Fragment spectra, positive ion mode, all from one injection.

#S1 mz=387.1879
56.050 ... 3
60.045 ... 6 <C2H6NO+>
70.065 ... 100 <C4H8N+>
71.069 ... 3
72.081 ... 10 <C4H10N+>
74.060 ... 2
83.060 ... 3
84.044 ... 9 <C4H6NO+>
84.081 ... 30 <C5H10N+>
86.096 ... 9 <C5H12N+>
87.055 ... 4
101.071 ... 2
110.071 ... 25 <C5H8N3+>
116.071 ... 3
120.081 ... 32 <C8H10N+>
129.102 ... 12 <C6H13N2O+>
130.087 ... 5 <C6H12NO2+>
147.113 ... 4
158.092 ... 3
175.119 ... 7 <C6H15N4O2+>
217.134 ... 6 <C13H17N2O+ loss of C3H10N2O6>
387.188 ... 4 <C16H27N4O7+ precursor>
Assignment: Best ion formula, uncertain: C16H27N4O7+. Another ion of the same compound would help confirm this. It comes off at 39 s.

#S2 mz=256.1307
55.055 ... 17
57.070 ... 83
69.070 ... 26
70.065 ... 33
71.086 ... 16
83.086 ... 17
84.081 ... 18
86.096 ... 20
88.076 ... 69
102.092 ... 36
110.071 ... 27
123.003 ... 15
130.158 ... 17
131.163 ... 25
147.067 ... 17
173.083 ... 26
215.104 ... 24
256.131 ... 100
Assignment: By mass alone: 110.071 C5H8N3+, 102.092 C5H12NO+, 88.076 C4H10NO+, 86.096 C5H12N+, 84.081 C5H10N+, 83.086 C6H11+, 71.086 C5H11+, 70.065 C4H8N+, 69.070 C5H9+, 57.070 C4H9+, 55.055 C4H7+. Ranked ion formulas (unconfirmed): C9H23NO5P+, score 0.10. It comes off at 268 s.

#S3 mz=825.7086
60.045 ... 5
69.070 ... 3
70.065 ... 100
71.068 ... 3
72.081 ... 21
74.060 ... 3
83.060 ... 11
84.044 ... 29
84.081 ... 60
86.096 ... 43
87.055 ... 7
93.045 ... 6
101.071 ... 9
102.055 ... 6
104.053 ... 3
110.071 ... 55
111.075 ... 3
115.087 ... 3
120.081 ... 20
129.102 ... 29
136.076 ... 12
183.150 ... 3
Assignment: By mass alone: 136.076 C8H10NO+, 129.102 C6H13N2O+, 120.081 C8H10N+, 110.071 C5H8N3+, 102.055 C4H8NO2+, 101.071 C4H9N2O+, 93.045 C5H5N2+, 87.055 C3H7N2O+, 86.096 C5H12N+, 84.081 C5H10N+, 84.044 C4H6NO+, 83.060 C4H7N2+, 72.081 C4H10N+, 70.065 C4H8N+, 60.045 C2H6NO+. It comes off at 369 s.

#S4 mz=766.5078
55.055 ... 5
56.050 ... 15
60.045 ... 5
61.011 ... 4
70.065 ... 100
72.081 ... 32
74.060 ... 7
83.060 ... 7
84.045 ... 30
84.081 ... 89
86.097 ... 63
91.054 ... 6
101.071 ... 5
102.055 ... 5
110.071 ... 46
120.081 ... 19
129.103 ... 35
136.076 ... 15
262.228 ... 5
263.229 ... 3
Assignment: By mass alone: 136.076 C8H10NO+, 129.103 C6H13N2O+, 120.081 C8H10N+, 110.071 C5H8N3+, 91.054 C7H7+, 86.097 C5H12N+, 84.081 C5H10N+, 84.045 C4H6NO+, 83.060 C4H7N2+, 74.060 C3H8NO+, 72.081 C4H10N+, 70.065 C4H8N+, 56.050 C3H6N+. It comes off at 371 s.

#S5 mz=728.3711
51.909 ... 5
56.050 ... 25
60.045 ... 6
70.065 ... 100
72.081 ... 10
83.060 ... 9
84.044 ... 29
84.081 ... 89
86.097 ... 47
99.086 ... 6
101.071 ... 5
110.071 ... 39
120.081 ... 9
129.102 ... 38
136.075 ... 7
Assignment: By mass alone: 136.075 C8H10NO+, 129.102 C6H13N2O+, 120.081 C8H10N+, 110.071 C5H8N3+, 101.071 C4H9N2O+, 86.097 C5H12N+, 84.081 C5H10N+, 84.044 C4H6NO+, 83.060 C4H7N2+, 72.081 C4H10N+, 70.065 C4H8N+, 60.045 C2H6NO+, 56.050 C3H6N+. It comes off at 373 s.

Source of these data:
Organism: Mus musculus
Mass spectrometer: Q Exactive
Method: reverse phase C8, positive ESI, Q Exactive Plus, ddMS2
Time: 12 days post infection
Health: healthy
Material: large intestine tissue
Treatment: uninfected control
Setting: 7.5 cm from anus
Title: Mice GIMap Large-Intestine Positive
MassIVE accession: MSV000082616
